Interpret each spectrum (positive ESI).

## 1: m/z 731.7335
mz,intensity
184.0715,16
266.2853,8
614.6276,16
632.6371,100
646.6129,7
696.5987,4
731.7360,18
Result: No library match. Tentative formulas, best first: C48H95N2O2+ (53% of fragment height). Elutes at 516 s.

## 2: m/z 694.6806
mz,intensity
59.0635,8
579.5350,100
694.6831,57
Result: Reads as inorganic or metal-containing ion. Confidence 0.80. Elutes at 520 s.

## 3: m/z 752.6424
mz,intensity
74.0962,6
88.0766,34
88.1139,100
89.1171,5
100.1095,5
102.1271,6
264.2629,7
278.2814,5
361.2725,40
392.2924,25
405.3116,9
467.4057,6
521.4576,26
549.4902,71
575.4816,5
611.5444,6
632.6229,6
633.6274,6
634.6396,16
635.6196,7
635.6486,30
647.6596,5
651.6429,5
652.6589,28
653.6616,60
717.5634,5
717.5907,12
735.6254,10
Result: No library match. Formula: undetermined. Fragments with one fitting formula: 102.1271 C6H16N+, 88.0766 C4H10NO+, 74.0962 C4H12N+. Elutes at 526 s.

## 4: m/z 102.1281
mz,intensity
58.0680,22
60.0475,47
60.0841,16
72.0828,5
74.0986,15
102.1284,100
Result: Best ion formula, uncertain: C6H16N+. Elutes at 527 s.

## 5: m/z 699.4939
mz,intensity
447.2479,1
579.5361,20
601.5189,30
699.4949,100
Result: Best ion formula, uncertain: C37H73NaO8P+. A better scan would help confirm this. Confidence 0.65. Elutes at 528 s.
Peaks:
- 447.2479 C20H41NaO7P+
- 579.5361 C35H72NaO4+ (C2HO4P lost)
- 601.5189 C37H70NaO4+ (H3PO4 lost)
- 699.4949 precursor

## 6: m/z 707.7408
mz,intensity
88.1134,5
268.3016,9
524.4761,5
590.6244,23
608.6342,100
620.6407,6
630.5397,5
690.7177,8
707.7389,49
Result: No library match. Tentative formulas, best first: C46H95N2O2+ (63% of fragment height). Fragments with one fitting formula: 88.1134 C5H14N+. Elutes at 528 s.

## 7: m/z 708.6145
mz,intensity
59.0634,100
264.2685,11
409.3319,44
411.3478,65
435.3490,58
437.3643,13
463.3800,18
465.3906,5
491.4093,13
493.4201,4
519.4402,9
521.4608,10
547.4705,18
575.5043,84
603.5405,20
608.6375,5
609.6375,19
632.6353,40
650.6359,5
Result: Composition C43H82NO6+; not identified further. Class: Glycerolipids. Confidence 0.97. Elutes at 530 s.
Peaks:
- 264.2685 C18H34N+
- 409.3319 C25H45O4+
- 411.3478 C25H47O4+
- 435.3490 C27H47O4+
- 437.3643 C27H49O4+
- 463.3800 C29H51O4+
- 491.4093 C31H55O4+
- 519.4402 C33H59O4+ (C10H23NO2 lost)
- 521.4608 C33H61O4+ (C10H21NO2 lost)
- 547.4705 C35H63O4+ (C8H19NO2 lost)
- 575.5043 C37H67O4+ (C6H15NO2 lost)
- 608.6375 C40H82NO2+ (C3O4 lost)

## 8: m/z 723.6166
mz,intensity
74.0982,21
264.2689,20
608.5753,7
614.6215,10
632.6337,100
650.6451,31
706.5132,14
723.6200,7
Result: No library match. Tentative formulas, best first: C43H84N2O4P+ (65% of fragment height). Elutes at 530 s.

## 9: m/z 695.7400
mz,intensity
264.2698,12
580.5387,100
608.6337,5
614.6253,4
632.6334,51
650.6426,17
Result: Reads as inorganic or metal-containing ion. Confidence 0.80. Elutes at 534 s.

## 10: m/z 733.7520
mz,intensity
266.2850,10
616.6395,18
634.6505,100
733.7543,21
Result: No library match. Tentative formulas, best first: C48H97N2O2+ (94% of fragment height). Assuming C48H97N2O2+: main product ions: 634.6505 C42H84NO2+, 616.6395 C42H82NO+, 266.2850 C18H36N+. Elutes at 537 s.

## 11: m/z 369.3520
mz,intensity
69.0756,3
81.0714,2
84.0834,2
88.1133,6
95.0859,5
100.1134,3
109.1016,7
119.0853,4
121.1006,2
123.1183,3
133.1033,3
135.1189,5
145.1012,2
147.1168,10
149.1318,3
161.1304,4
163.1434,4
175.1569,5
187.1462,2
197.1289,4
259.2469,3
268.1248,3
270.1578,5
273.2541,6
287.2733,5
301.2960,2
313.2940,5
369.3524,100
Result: Composition C27H45+; not identified further. Possibly formed in the source. Elutes at 540 s.

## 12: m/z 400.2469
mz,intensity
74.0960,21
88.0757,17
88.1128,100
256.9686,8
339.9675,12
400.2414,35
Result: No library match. Tentative formulas, best first: C24H34NO4+ (71% of fragment height). Top candidate: [M+H]+ of C24H33NO4. Assuming C24H34NO4+: main product ions: 88.1128 C5H14N+, 88.0757 C4H10NO+, 74.0960 C4H12N+. Elutes at 540 s.

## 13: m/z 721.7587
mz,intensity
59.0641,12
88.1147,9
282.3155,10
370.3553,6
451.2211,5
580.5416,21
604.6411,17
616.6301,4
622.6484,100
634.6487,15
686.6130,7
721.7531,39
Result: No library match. Tentative formulas, best first: C47H97N2O2+ (45% of fragment height). Elutes at 541 s.

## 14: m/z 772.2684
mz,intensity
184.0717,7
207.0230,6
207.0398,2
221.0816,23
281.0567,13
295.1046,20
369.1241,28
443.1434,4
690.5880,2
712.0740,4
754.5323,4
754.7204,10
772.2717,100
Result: Reads as siloxane background ion. A better scan would help confirm this. Confidence 0.93. Elutes at 541 s.

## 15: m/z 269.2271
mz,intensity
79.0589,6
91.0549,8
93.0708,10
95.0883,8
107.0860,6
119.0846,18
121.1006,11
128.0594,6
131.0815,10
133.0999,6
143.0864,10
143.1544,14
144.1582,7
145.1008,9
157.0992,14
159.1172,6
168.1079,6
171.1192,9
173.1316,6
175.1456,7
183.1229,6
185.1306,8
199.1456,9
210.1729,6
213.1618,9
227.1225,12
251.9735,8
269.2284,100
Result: Best ion formula, uncertain: C20H29+. Elutes at 542 s.

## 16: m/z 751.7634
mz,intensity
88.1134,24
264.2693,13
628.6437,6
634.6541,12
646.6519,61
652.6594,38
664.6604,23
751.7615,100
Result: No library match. Tentative formulas, best first: C48H99N2O3+ (57% of fragment height). Fragments with one fitting formula: 88.1134 C5H14N+. Elutes at 543 s.

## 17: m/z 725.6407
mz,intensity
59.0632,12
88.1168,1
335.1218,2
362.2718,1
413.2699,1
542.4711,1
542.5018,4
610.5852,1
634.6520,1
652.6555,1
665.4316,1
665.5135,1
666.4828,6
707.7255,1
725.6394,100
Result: Composition C43H85N2O6+; not identified further. Another ion of the same compound would help confirm this. Elutes at 545 s.

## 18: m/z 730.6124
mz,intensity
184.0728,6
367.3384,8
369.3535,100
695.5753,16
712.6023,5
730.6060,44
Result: Likely the lipid CE 22:6;O (C49H76O3, [M+NH4]+). Confidence 0.83. Elutes at 546 s.
Peaks:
- 367.3384 C27H43+
- 369.3535 C27H45+
- 695.5753 C49H75O2+ (H2O + NH3 lost)
- 712.6023 C49H78NO2+ (H2O lost)

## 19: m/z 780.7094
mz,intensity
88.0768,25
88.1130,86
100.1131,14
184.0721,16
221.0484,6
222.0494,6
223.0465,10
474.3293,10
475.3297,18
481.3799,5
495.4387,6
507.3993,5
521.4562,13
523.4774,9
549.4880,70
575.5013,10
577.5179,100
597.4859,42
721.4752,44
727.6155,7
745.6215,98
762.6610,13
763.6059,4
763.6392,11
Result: Composition C48H94NO6+; not identified further. Class: Glycerolipids. A better scan would help confirm this. Confidence 0.95. Elutes at 548 s.
Peaks:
- 495.4387 C31H59O4+
- 521.4562 C33H61O4+
- 523.4774 C33H63O4+
- 549.4880 C35H65O4+
- 577.5179 C37H69O4+

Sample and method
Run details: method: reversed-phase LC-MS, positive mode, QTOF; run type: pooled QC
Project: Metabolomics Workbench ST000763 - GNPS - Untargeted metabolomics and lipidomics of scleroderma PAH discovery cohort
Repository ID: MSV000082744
